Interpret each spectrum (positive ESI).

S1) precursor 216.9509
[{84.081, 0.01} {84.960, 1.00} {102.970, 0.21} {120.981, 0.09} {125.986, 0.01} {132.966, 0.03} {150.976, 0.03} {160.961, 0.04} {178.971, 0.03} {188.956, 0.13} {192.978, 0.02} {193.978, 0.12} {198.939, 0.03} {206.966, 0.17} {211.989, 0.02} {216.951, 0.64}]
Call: Likely inorganic or metal-containing ion. Retention 34 s.

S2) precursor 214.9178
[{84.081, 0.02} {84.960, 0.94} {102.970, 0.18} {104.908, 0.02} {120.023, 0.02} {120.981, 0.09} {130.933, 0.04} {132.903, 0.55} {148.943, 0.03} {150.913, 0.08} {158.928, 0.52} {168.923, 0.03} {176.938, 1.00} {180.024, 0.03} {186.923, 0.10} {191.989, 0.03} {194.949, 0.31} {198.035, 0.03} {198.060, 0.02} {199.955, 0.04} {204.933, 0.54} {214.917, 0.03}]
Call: Likely inorganic or metal-containing ion. Retention 34 s.

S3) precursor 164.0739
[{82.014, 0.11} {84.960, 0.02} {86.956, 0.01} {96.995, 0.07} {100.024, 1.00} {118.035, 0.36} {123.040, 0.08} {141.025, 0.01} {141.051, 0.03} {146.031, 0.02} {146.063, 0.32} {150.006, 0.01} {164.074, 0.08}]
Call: Composition C6H14NO2S+; not identified further. A better scan would help confirm this. Much of the strong signal is not assigned to this ion. Retention 35 s.

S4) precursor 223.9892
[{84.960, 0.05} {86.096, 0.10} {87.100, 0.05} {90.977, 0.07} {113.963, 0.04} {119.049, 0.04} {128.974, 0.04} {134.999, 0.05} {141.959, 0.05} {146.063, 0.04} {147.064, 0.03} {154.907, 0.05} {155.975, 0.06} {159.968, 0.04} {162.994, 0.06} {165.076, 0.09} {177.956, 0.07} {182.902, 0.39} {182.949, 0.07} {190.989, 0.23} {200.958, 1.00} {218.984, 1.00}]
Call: Likely inorganic or metal-containing ion. Retention 35 s.

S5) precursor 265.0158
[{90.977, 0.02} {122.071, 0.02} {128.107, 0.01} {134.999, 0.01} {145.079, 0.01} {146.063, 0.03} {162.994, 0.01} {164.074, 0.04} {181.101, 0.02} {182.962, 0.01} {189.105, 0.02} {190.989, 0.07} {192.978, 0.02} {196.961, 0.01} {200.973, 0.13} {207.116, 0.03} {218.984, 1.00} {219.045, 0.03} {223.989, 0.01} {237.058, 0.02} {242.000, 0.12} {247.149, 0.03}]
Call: Likely metal adduct ion. Retention 35 s.

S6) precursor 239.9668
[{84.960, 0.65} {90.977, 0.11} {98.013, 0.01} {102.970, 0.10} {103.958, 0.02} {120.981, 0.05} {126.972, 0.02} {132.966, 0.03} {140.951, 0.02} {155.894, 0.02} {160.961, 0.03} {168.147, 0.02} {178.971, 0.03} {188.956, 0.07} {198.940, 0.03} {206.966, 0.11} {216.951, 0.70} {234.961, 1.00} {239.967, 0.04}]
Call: Likely inorganic or metal-containing ion. Retention 35 s.

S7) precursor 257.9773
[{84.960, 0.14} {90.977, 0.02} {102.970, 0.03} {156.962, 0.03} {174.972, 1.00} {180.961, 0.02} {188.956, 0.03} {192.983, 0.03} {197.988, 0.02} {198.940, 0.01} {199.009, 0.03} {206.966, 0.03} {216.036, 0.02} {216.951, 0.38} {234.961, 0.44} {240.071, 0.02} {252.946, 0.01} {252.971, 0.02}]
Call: Likely inorganic or metal-containing ion. Retention 36 s.

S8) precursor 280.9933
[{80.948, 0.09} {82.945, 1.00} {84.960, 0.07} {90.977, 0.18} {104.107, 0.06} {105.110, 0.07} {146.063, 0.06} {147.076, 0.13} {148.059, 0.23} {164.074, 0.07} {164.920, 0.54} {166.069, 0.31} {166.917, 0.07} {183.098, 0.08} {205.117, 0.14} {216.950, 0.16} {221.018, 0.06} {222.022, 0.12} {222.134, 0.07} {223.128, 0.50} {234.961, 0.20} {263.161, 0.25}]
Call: Likely inorganic or metal-containing ion. A better scan would help confirm this. Retention 36 s.

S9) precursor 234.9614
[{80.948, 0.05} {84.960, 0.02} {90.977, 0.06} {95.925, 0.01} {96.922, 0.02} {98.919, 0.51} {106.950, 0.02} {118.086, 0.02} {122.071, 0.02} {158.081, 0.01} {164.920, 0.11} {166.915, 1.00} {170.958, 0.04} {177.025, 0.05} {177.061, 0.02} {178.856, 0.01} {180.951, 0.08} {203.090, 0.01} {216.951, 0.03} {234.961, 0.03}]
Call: Likely inorganic or metal-containing ion. Retention 36 s.

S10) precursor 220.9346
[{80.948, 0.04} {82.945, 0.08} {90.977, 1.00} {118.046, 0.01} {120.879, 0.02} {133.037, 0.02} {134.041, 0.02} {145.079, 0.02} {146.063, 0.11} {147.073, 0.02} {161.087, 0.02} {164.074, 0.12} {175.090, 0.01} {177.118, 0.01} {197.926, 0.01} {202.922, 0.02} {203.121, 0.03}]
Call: Likely inorganic or metal-containing ion. A better scan would help confirm this. Retention 37 s.

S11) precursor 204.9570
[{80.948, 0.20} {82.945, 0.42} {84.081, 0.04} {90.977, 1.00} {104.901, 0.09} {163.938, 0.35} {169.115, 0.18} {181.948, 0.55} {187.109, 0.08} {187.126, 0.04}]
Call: Likely inorganic or metal-containing ion. Retention 37 s.

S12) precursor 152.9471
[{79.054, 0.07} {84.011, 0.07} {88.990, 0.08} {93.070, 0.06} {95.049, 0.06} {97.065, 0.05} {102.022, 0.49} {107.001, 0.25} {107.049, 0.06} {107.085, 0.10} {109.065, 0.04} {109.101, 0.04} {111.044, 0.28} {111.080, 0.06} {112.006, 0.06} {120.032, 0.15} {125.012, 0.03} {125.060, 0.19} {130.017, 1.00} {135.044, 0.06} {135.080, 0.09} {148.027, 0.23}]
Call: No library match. Formula: undetermined. Retention 37 s.

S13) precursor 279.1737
[{80.948, 0.12} {86.097, 0.05}(C5H12N+) {122.071, 0.11} {124.898, 0.19} {126.895, 0.05} {142.123, 0.05}(C8H16NO+) {145.079, 0.29}(C6H13N2S+) {146.063, 0.52}(C6H12NOS+) {149.024, 0.27} {163.089, 0.08}(C6H15N2OS+) {164.029, 0.07} {164.074, 0.81}(C6H14NO2S+) {164.921, 0.07} {177.025, 0.21} {181.100, 0.22}(C6H17N2O2S+ (loss of C6H10O)) {203.121, 0.38}(C9H19N2OS+ (loss of C3H8O2)) {221.132, 1.00}(C9H21N2O2S+ (loss of C3H6O)) {221.153, 0.05} {233.117, 0.09} {243.138, 0.16} {261.166, 0.38} {279.171, 0.12}(C12H27N2O3S+ precursor)]
Call: Best ion formula, uncertain: C12H27N2O3S+. Retention 38 s.

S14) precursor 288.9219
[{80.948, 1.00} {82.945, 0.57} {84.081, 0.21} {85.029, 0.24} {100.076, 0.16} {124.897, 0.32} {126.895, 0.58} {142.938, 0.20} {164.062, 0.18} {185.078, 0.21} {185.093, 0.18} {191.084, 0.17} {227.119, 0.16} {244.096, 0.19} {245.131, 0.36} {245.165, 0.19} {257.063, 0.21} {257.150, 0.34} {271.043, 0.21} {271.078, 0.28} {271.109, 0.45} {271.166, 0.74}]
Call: Likely inorganic or metal-containing ion. A better scan would help confirm this. Retention 39 s.

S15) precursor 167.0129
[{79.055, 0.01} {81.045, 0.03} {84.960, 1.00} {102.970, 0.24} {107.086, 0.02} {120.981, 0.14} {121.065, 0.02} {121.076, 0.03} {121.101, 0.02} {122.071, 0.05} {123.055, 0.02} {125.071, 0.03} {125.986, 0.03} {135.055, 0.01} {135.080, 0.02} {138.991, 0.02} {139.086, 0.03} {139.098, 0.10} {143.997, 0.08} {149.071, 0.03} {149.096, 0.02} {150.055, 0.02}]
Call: Likely inorganic or metal-containing ion. Retention 39 s.

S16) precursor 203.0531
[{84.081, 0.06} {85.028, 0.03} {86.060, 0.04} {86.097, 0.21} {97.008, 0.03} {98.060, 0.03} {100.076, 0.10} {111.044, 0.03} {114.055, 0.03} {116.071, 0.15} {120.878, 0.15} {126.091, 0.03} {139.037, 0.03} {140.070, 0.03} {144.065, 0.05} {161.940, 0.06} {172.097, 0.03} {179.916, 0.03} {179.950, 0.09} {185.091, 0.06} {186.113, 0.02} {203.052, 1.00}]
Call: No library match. Formula: undetermined. Losses from the precursor: CH2O2 + H2O to 139.037. Fragments with one fitting formula: 140.070 C7H10NO2+, 111.044 C6H7O2+, 98.060 C5H8NO+, 85.028 C4H5O2+. Retention 39 s.

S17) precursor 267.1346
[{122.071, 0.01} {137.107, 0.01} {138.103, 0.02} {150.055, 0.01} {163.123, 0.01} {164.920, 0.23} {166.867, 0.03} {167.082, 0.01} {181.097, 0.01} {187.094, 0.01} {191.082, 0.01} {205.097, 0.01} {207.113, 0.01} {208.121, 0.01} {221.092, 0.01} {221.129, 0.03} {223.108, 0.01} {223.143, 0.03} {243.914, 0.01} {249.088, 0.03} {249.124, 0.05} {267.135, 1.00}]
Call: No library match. Formula: undetermined. Losses from the precursor: H2O to 249.124, CH2O2 to 221.129. Fragments with one fitting formula: 138.103 C7H12N3+. Retention 42 s.

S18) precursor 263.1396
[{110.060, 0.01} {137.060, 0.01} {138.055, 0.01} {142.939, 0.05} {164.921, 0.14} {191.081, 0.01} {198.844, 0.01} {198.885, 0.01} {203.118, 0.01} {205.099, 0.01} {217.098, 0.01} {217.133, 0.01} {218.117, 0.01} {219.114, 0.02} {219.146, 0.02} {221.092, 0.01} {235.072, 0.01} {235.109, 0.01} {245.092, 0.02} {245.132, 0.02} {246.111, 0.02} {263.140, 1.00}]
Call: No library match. Formula: undetermined. Fragments with one fitting formula: 138.055 C7H8NO2+, 137.060 C8H9O2+, 110.060 C6H8NO+. Retention 43 s.

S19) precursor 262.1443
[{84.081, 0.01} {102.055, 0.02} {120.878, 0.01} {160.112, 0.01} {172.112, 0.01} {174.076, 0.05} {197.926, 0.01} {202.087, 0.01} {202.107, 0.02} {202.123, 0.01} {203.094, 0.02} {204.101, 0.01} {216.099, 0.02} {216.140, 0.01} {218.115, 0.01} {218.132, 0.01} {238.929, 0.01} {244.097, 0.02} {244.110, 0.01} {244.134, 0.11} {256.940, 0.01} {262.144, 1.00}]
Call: Best ion formula, uncertain: C15H20NO3+. The call may need more than this one scan. Retention 44 s.

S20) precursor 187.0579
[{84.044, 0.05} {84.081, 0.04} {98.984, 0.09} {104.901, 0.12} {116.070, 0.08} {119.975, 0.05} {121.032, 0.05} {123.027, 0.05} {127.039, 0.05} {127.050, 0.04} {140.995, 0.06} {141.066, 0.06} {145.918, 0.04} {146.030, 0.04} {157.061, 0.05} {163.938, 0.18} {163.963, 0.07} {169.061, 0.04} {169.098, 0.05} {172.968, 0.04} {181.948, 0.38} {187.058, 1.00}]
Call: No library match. Formula: undetermined. Fragments with one fitting formula: 157.061 C6H9N2O3+, 141.066 C6H9N2O2+, 127.050 C5H7N2O2+, 84.044 C4H6NO+. Retention 44 s.

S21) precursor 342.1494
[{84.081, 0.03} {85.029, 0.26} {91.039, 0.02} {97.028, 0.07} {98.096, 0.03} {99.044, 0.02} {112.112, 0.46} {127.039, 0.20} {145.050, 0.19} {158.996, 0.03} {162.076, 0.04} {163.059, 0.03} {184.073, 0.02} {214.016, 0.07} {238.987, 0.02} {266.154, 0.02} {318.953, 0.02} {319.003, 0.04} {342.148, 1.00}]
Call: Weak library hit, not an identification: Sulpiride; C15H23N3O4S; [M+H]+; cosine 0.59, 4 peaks. Formula: undetermined. Fragments with one fitting formula: 162.076 C6H12NO4+, 145.050 C6H9O4+, 127.039 C6H7O3+, 112.112 C7H14N+, 99.044 C5H7O2+, 98.096 C6H12N+, 97.028 C5H5O2+, 85.029 C4H5O2+, 84.081 C5H10N+. Retention 46 s.

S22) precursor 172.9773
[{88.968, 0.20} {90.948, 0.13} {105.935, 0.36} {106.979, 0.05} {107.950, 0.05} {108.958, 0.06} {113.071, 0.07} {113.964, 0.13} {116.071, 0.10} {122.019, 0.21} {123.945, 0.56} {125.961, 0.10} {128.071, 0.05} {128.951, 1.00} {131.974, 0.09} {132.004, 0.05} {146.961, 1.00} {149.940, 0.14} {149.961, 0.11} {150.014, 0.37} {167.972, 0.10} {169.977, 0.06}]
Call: Likely inorganic or metal-containing ion. Retention 49 s.

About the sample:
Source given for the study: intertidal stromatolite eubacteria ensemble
Acquired on: Q Exactive
Run details: method: C18 reverse phase, positive ESI, Q Exactive; setting: stromatolite barrage pool; extract: methanol (100%); material: pool water (dissolved organic matter); site: S5
Title: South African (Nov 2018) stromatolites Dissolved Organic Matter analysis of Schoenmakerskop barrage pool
